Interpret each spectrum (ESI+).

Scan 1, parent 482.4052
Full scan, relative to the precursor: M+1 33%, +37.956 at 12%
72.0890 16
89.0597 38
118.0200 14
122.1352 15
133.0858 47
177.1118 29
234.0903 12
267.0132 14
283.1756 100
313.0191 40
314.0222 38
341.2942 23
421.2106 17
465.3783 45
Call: Ion C25H56NO7+, likely [M+NH4]+ of C25H52O7; structure open. Class: Organooxygen compounds. Confidence 0.87. RT 289 s. Collision energy 23.
Structure candidates for C25H52O7 [M+NH4]+, most likely first: 0.22 CCCCCCCCCCCCCOCCOCCOCCOCCOCCOCCO; 0.10 CCCCCCCCCCCC(C)OCCOCCOCCOCCOCCOCCO (in silico); 0.68 none of these
Assigned peaks: 465.3783: C25H53O7+ loss of NH3; 283.1756: C12H27O7+

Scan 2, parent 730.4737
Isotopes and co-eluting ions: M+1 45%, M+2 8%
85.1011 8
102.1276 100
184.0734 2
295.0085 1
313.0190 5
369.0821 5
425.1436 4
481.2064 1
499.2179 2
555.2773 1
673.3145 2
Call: Tentative formulas, best first: C38H68NO12+ 0.84. If C38H68NO12+: fragments: 369.0821 C16H17O10+, 313.0190 C12H9O10+, 102.1276 C6H16N+, 85.1011 C6H13+. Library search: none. RT 287 s. Collision energy 23.

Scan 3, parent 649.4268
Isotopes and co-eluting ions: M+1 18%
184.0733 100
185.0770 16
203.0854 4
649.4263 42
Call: Probably PS 27:0, C33H64NO10P, as [M+H-H2O]+. What was isolated is the M+1 isotope of that ion. Confidence 0.76. RT 274 s. Collision energy 23.

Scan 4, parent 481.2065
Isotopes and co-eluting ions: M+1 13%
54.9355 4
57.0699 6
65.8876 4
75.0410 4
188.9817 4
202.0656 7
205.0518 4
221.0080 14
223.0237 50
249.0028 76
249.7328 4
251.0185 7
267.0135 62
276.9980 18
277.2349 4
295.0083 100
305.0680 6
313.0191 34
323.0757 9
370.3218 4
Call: Ion C24H33O10+, likely [M+H]+ of C24H32O10; structure open. Confidence 0.78. RT 265 s. Collision energy 23.
Assigned peaks: 323.0757: C15H15O8+; 313.0191: C12H9O10+; 295.0083: C12H7O9+; 267.0135: C11H7O8+; 251.0185: C11H7O7+; 223.0237: C10H7O6+; 57.0699: C4H9+

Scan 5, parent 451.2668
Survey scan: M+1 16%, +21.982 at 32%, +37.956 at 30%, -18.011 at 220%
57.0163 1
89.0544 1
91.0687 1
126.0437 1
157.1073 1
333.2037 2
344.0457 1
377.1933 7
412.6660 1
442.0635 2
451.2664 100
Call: Best ion formula, uncertain: C23H40NaO7+. This scan alone may not settle the call. Confidence 0.87. RT 287 s. Collision energy 23.
Assigned peaks: 451.2664: precursor; 377.1933: C19H30NaO6+ loss of C4H10O; 333.2037: C18H30NaO4+

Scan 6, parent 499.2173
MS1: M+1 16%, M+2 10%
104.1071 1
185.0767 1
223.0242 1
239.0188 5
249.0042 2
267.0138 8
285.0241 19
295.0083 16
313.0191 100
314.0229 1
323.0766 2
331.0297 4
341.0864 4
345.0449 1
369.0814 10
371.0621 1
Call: Tentative formulas, best first: C24H35O11+ 0.90. Top candidate: [M+H]+ of C24H34O11. If C24H35O11+: fragment formulas: 369.0814 C16H17O10+, 341.0864 C15H17O9+, 313.0191 C12H9O10+, 285.0241 C11H9O9+, 267.0138 C11H7O8+, 239.0188 C10H7O7+. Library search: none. RT 284 s. Collision energy 23.

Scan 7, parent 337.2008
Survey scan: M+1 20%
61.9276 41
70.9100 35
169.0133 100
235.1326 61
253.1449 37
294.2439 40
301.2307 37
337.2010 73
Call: Best ion formula, uncertain: C19H29O5+. Possibly formed in the source. RT 284 s. Collision energy 23.

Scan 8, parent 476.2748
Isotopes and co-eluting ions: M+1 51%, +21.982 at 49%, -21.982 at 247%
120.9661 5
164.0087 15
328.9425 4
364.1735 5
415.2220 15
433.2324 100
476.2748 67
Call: Tentatively the lipid LPE 16:0 (C21H44NO7P, [M+Na]+). Confidence 0.59. RT 272 s. Collision energy 23.
Assigned peaks: 476.2748: precursor; 433.2324: C19H39NaO7P+ loss of C2H5N; 415.2220: C19H37NaO6P+ loss of C2H7NO; 164.0087: C2H8NNaO4P+

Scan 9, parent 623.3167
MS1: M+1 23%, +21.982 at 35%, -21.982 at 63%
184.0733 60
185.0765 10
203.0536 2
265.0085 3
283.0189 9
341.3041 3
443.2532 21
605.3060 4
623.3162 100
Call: Precursor loses C6H12O6 to 443.2532. Tentative formulas, best first: C31H47N2O11+ 0.26. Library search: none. RT 278 s. Collision energy 23.

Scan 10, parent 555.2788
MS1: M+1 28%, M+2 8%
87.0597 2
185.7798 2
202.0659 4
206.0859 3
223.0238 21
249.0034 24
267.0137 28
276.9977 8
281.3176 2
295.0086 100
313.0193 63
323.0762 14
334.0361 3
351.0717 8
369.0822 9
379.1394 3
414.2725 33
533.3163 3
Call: Best ion formula, uncertain: C28H43O11+. Confidence 0.53. RT 264 s. Collision energy 23.
Assigned peaks: 369.0822: C16H17O10+; 323.0762: C15H15O8+; 313.0193: C12H9O10+; 295.0086: C12H7O9+; 267.0137: C11H7O8+; 223.0238: C10H7O6+

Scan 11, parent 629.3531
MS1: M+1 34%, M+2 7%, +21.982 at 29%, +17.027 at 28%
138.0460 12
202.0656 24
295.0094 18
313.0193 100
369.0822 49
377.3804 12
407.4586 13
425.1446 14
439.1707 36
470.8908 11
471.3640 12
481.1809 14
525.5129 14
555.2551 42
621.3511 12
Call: Best ion formula, uncertain: C32H53O12+. This ion alone may not settle the call. Some main peaks are unassigned, so the spectrum may be mixed. RT 285 s. Collision energy 23.

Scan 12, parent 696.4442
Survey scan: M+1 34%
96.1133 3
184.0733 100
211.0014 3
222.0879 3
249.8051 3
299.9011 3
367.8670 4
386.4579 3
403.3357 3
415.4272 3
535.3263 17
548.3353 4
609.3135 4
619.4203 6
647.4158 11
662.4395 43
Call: Tentative formulas, best first: C39H63NNaO8+ 0.32. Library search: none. RT 276 s. Collision energy 23.

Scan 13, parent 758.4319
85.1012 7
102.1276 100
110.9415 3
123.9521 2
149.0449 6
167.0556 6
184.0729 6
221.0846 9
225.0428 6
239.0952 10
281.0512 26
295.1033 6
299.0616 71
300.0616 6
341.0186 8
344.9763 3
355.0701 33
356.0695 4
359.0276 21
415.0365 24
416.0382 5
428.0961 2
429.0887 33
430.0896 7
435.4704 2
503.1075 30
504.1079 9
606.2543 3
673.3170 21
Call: No formula scored well. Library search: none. The spectrum may be mixed. RT 286 s. Collision energy 23.

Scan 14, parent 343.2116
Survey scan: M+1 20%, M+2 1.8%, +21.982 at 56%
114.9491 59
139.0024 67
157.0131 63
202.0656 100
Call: Best ion formula, uncertain: C18H31O6+. RT 283 s. Collision energy 23.

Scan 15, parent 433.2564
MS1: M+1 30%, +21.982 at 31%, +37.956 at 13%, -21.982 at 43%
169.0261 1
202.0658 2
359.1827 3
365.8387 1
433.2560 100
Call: Best ion formula, uncertain: C23H38NaO6+. Confidence 0.71. RT 283 s. Collision energy 23.
Assigned peaks: 433.2560: precursor; 359.1827: C19H28NaO5+ loss of C4H10O

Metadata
Organism: Homo sapiens
Mass spectrometer: Thermo Orbitrap Exploris 240
Sample: time: 72 hours post infection; treatment: mock infection; strain: HFF-hTERT fibroblasts; material: cultured fibroblast cells; sample source: Primary human fibroblast cells (HFF)
Data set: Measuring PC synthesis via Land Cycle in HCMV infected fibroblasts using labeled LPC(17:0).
